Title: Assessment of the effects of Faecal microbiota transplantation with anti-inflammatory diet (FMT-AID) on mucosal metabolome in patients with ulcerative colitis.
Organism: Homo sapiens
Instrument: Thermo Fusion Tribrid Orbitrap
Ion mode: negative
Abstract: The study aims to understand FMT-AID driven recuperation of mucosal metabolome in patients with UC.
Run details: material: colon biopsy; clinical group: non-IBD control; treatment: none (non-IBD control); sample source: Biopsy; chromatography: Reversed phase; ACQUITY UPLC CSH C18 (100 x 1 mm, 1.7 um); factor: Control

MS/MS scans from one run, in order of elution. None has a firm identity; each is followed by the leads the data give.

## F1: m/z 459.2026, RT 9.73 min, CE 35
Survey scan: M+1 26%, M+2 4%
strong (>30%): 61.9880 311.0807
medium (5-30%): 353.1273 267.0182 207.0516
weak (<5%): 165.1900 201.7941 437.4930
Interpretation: Best ion formula, uncertain: C25H31O8-. A better scan would help confirm this. Some main peaks are unassigned, so the spectrum may be mixed.

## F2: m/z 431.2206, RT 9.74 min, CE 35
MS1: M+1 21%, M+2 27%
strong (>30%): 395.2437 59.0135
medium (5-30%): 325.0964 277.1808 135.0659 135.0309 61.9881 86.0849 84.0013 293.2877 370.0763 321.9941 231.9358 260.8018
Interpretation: Best ion formula, uncertain: C22H36ClO6-. A better scan would help confirm this.
Peaks: m/z 59.0135 C2H3O2-; m/z 135.0659 C5H11O4-; m/z 277.1808 C17H25O3-; m/z 395.2437 C22H35O6-

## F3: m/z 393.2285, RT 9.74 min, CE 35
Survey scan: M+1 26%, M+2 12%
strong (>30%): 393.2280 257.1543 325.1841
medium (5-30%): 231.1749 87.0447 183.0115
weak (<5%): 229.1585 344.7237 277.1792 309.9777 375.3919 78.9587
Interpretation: Likely formula C22H34O6 ([M-H]-, ion C22H33O6-).
Chance of each structure for C22H34O6 [M-H]-: CC(C)(C)c1cc(C=CC(=O)OCC(CO)(CO)CO)cc(C(C)(C)C)c1O (in silico): 20%; not listed: 80%
Peaks: m/z 87.0447 C4H7O2-; m/z 229.1585 C16H21O-; m/z 231.1749 C16H23O-; m/z 257.1543 C17H21O2-; m/z 393.2280 C22H33O6- (precursor)

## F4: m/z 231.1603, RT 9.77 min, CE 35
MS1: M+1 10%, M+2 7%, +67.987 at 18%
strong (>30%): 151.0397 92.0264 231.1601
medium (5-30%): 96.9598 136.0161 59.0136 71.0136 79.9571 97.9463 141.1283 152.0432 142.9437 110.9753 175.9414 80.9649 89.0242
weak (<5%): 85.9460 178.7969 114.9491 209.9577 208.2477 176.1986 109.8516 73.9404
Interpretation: Best ion formula, uncertain: C12H23O4-. A better scan would help confirm this. Some main peaks are unassigned, so the spectrum may be mixed.

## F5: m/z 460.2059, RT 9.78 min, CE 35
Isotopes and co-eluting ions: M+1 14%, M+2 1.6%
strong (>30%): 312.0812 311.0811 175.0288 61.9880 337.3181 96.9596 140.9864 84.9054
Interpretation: Best ion formula, uncertain: C25H31O8-. The selected precursor is its M+1 isotope peak.

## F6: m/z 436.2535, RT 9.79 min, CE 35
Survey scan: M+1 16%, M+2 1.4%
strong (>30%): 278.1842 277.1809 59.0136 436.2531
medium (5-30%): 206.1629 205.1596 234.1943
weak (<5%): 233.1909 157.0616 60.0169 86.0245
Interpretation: Likely formula C23H36N2O6 ([M-H]-, ion C23H35N2O6-). Likely class: Carboxylic acids and derivatives. The selected precursor is its M+1 isotope peak.

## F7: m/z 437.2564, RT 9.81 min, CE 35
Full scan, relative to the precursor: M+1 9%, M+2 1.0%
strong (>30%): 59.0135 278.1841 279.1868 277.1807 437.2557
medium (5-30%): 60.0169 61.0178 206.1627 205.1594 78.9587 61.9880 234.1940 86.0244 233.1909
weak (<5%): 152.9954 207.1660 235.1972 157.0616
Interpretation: Unassigned.

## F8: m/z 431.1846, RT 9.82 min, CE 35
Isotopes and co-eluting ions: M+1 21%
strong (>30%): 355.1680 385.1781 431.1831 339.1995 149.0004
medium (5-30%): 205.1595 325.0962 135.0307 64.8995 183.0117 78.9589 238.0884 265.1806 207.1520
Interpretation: Precursor loses CH2O2 to 385.1781.

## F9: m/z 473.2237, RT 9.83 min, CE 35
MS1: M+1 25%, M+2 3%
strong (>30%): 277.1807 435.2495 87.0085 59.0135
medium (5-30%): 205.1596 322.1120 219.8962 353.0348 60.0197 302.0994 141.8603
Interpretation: Likely formula C23H36N2O6 ([M+Cl]-, ion C23H36ClN2O6-). Likely class: Carboxylic acids and derivatives. The selected precursor is its M+2 isotope peak.

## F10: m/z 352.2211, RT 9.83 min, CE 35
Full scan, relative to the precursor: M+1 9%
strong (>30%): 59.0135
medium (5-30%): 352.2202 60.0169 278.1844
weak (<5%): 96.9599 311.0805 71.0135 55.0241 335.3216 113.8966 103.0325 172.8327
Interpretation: Ion formula C20H31O5-; adduct and structure open. The selected precursor is its M+1 isotope peak.

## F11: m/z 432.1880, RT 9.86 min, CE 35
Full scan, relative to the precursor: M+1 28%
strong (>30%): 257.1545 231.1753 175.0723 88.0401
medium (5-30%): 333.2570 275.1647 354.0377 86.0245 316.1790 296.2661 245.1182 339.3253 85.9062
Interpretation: Unknown.

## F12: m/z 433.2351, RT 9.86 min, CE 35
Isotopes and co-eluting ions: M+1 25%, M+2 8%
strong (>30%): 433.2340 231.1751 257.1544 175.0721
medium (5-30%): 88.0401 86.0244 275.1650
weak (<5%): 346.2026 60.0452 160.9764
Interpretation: Best ion formula, uncertain: C23H33N2O6-.
Peaks: m/z 86.0244 C3H4NO2-; m/z 88.0401 C3H6NO2-; m/z 175.0721 C6H11N2O4-; m/z 231.1751 C16H23O-; m/z 257.1544 C17H21O2-; m/z 275.1650 C17H23O3-; m/z 433.2340 C23H33N2O6- (precursor)

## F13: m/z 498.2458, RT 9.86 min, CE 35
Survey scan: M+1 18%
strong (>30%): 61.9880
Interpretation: Tentative formulas, best first: C23H36N3O9- 0.65.

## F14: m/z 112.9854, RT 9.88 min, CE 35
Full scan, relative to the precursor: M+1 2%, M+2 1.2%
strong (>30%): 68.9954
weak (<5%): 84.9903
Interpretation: Best ion formula, uncertain: C2F3O2-.
Chance of each structure for C2HF3O2 [M-H]-: Trifluoroacetic acid, O=C(O)C(F)(F)F: 49%; not listed: 51%
Peaks: m/z 68.9954 CF3-

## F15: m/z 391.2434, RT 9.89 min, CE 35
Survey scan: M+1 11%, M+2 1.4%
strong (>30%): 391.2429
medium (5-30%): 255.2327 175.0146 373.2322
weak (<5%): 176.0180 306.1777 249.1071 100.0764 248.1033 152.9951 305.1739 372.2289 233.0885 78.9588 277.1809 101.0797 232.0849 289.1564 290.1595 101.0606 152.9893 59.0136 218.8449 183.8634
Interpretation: Best ion formula, uncertain: C21H32N3O4-. The selected precursor is its M+1 isotope peak.
